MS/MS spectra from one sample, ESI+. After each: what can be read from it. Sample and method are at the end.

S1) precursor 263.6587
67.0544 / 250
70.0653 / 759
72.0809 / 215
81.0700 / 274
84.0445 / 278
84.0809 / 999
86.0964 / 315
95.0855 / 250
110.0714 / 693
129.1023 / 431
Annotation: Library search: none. Formula: undetermined. RT = 45 s

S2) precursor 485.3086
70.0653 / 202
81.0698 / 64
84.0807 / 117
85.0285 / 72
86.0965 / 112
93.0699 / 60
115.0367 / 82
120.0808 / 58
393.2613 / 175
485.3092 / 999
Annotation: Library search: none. Formula: undetermined. Small ions: 120.0808 C8H10N+, 93.0699 C7H9+, 86.0965 C5H12N+, 85.0285 C4H5O2+, 84.0807 C5H10N+, 81.0698 C6H9+, 70.0653 C4H8N+. Often a marker: 120.0808 (phenylalanine immonium), 86.0965 (leucine or isoleucine immonium), 84.0807 (lysine or pipecolate immonium); isomers are possible. RT = 170 s

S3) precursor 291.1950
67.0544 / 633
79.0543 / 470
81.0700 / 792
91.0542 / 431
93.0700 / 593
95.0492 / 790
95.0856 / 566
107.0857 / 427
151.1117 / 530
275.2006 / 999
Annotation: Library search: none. Formula: undetermined. Small ions: 151.1117 C10H15O+, 107.0857 C8H11+, 95.0856 C7H11+, 95.0492 C6H7O+, 93.0700 C7H9+, 91.0542 C7H7+, 81.0700 C6H9+, 79.0543 C6H7+, 67.0544 C5H7+. Often a marker: 91.0542 (benzyl or tropylium); isomers are possible. RT = 171 s

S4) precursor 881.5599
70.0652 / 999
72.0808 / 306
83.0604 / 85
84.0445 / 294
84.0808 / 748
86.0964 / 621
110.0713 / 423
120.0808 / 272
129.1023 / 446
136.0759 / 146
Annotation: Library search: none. Formula: undetermined. Small ions: 136.0759 C8H10NO+, 129.1023 C6H13N2O+, 120.0808 C8H10N+, 110.0713 C5H8N3+, 86.0964 C5H12N+, 84.0808 C5H10N+, 84.0445 C4H6NO+, 83.0604 C4H7N2+, 72.0808 C4H10N+, 70.0652 C4H8N+. Often a marker: 120.0808 (phenylalanine immonium), 110.0713 (histidine immonium), 86.0964 (leucine or isoleucine immonium); isomers are possible. RT = 362 s

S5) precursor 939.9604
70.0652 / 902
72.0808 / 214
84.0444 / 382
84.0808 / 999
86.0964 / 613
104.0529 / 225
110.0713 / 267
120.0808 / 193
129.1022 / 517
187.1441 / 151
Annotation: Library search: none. Formula: undetermined. Small ions: 129.1022 C6H13N2O+, 120.0808 C8H10N+, 110.0713 C5H8N3+, 86.0964 C5H12N+, 84.0808 C5H10N+, 84.0444 C4H6NO+, 72.0808 C4H10N+, 70.0652 C4H8N+. Often a marker: 120.0808 (phenylalanine immonium), 110.0713 (histidine immonium), 86.0964 (leucine or isoleucine immonium); isomers are possible. RT = 364 s

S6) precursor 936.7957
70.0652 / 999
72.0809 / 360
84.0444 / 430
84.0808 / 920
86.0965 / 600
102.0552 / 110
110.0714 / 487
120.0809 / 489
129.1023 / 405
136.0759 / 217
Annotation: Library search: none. Formula: undetermined. Small ions: 136.0759 C8H10NO+, 129.1023 C6H13N2O+, 120.0809 C8H10N+, 110.0714 C5H8N3+, 102.0552 C4H8NO2+, 86.0965 C5H12N+, 84.0808 C5H10N+, 84.0444 C4H6NO+, 72.0809 C4H10N+, 70.0652 C4H8N+. Often a marker: 136.0759 (tyrosine immonium), 120.0809 (phenylalanine immonium), 110.0714 (histidine immonium); isomers are possible. RT = 365 s

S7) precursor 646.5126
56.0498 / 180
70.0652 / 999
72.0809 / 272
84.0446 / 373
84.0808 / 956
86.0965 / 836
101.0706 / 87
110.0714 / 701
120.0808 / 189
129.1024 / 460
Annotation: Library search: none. Formula: undetermined. Small ions: 129.1024 C6H13N2O+, 120.0808 C8H10N+, 110.0714 C5H8N3+, 101.0706 C4H9N2O+, 86.0965 C5H12N+, 84.0808 C5H10N+, 84.0446 C4H6NO+, 72.0809 C4H10N+, 70.0652 C4H8N+, 56.0498 C3H6N+. Often a marker: 120.0808 (phenylalanine immonium), 110.0714 (histidine immonium), 86.0965 (leucine or isoleucine immonium); isomers are possible. RT = 367 s

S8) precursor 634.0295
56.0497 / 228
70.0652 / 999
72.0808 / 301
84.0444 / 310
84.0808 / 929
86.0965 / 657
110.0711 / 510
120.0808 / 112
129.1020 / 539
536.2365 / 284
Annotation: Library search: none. Formula: undetermined. Small ions: 129.1020 C6H13N2O+, 120.0808 C8H10N+, 110.0711 C5H8N3+, 86.0965 C5H12N+, 84.0808 C5H10N+, 84.0444 C4H6NO+, 72.0808 C4H10N+, 70.0652 C4H8N+, 56.0497 C3H6N+. Often a marker: 110.0711 (histidine immonium), 86.0965 (leucine or isoleucine immonium), 84.0808 (lysine or pipecolate immonium); isomers are possible. RT = 368 s

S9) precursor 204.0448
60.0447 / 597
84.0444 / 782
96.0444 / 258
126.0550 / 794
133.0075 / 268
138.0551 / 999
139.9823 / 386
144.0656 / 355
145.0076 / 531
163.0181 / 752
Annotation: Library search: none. Formula: undetermined. Small ions: 144.0656 C6H10NO3+, 126.0550 C6H8NO2+, 96.0444 C5H6NO+, 84.0444 C4H6NO+, 60.0447 C2H6NO+. Often a marker: 84.0444 (glutamate or glutamine fragment); isomers are possible. RT = 396 s

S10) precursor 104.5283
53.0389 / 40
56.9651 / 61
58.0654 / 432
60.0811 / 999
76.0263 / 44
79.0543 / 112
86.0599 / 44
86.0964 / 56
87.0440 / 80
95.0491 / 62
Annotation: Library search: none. Formula: undetermined. RT = 439 s

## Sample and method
Sample origin: Mus musculus
MS platform: Q Exactive
Setting: 7.5 cm from anus
Time: 89 days post infection
Material: large intestine tissue
Treatment: Trypanosoma cruzi infection
Health: Chagas disease
Method: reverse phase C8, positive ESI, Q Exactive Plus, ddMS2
Dataset: Mice GIMap Large-Intestine Positive
